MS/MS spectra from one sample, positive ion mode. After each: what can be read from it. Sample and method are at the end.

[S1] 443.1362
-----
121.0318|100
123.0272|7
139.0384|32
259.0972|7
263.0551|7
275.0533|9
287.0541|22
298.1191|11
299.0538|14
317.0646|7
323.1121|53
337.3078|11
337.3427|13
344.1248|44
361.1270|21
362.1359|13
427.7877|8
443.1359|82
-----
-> Tentative composition C20H27O9S+. This scan alone may not settle the call. Confidence 0.72. Retention 192 s.
Assigned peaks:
  443.1359 C20H27O9S+ (precursor)
  362.1359 C19H22O7+•
  344.1248 C19H20O6+•
  323.1121 C16H19O7+ (C4H8O2S lost)
  263.0551 C13H11O6+ (C7H16O3S lost)
  259.0972 C15H15O4+ (C5H12O5S lost)
  139.0384 C7H7O3+
  123.0272 C7H7S+
  121.0318 C4H9O2S+

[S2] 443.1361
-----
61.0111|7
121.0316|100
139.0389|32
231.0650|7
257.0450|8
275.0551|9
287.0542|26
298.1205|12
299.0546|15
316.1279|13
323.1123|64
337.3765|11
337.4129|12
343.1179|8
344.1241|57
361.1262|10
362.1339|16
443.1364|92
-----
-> Tentative composition C20H27O9S+. This scan alone may not settle the call. Confidence 0.72. Retention 193 s.
Assigned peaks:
  443.1364 C20H27O9S+ (precursor)
  343.1179 C19H19O6+ (CH8O3S lost)
  323.1123 C16H19O7+ (C4H8O2S lost)
  298.1205 C18H18O4+•
  275.0551 C14H11O6+ (C6H16O3S lost)
  231.0650 C13H11O4+
  139.0389 C7H7O3+
  121.0316 C4H9O2S+
  61.0111 C2H5S+

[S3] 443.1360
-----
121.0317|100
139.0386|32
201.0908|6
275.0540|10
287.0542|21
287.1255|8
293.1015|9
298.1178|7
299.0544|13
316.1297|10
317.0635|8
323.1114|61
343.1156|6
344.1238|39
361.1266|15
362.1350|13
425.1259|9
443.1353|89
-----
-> Tentative composition C20H27O9S+. This scan alone may not settle the call. Retention 194 s.

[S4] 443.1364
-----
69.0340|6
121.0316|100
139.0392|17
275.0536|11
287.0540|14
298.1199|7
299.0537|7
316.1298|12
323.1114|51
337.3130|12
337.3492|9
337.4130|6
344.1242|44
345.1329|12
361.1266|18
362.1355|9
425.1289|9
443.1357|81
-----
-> Likely formula C20H26O9S ([M+H]+, ion C20H27O9S+). Retention 195 s.

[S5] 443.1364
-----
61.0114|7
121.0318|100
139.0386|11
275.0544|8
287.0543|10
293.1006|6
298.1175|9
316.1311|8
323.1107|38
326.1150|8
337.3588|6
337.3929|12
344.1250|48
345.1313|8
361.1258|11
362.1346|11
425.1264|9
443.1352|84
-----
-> Likely formula C20H26O9S ([M+H]+, ion C20H27O9S+). Confidence 0.72. Retention 195 s.
Assigned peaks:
  443.1352 C20H27O9S+ (precursor)
  425.1264 C20H25O8S+ (H2O lost)
  344.1250 C19H20O6+•
  293.1006 C19H17OS+ (CH10O8 lost)
  275.0544 C14H11O6+ (C6H16O3S lost)
  139.0386 C7H7O3+
  121.0318 C4H9O2S+
  61.0114 C2H5S+

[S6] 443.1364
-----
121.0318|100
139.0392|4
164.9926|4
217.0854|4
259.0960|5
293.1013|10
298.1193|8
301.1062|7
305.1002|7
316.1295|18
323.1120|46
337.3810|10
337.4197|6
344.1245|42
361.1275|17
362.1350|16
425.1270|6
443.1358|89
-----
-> Likely formula C20H26O9S ([M+H]+, ion C20H27O9S+). Confidence 0.72. Retention 196 s.
Assigned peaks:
  443.1358 C20H27O9S+ (precursor)
  425.1270 C20H25O8S+ (H2O lost)
  361.1275 C19H21O7+ (CH6O2S lost)
  323.1120 C16H19O7+ (C4H8O2S lost)
  293.1013 C15H17O6+ (C5H10O3S lost)
  259.0960 C15H15O4+ (C5H12O5S lost)
  217.0854 C13H13O3+
  139.0392 C7H7O3+
  121.0318 C4H9O2S+

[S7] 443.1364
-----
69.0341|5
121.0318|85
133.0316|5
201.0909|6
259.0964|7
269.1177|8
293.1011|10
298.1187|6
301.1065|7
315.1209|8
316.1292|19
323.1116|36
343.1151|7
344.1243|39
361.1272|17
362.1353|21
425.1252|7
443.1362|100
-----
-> Likely formula C20H26O9S ([M+H]+, ion C20H27O9S+). Retention 197 s.

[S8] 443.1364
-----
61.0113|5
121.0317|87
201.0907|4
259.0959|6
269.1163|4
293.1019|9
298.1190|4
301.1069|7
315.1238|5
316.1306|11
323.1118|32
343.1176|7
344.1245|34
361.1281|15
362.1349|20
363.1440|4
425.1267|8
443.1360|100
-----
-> Likely formula C20H26O9S ([M+H]+, ion C20H27O9S+). Confidence 0.70. Retention 197 s.
Assigned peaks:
  443.1360 C20H27O9S+ (precursor)
  425.1267 C20H25O8S+ (H2O lost)
  363.1440 C19H23O7+ (CH4O2S lost)
  361.1281 C19H21O7+ (CH6O2S lost)
  343.1176 C19H19O6+ (CH8O3S lost)
  323.1118 C16H19O7+ (C4H8O2S lost)
  316.1306 C18H20O5+•
  315.1238 C18H19O5+ (C2H8O4S lost)
  301.1069 C17H17O5+ (C3H10O4S lost)
  293.1019 C15H17O6+ (C5H10O3S lost)
  259.0959 C15H15O4+ (C5H12O5S lost)
  201.0907 C13H13O2+
  121.0317 C4H9O2S+
  61.0113 C2H5S+

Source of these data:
Sample origin: Podocarpus macrophyllus
Acquired on: Orbitrap Fusion
Material: stem
Setting: botanical garden, adult live plants
Data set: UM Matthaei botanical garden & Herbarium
Keywords: Plant peptides
Repository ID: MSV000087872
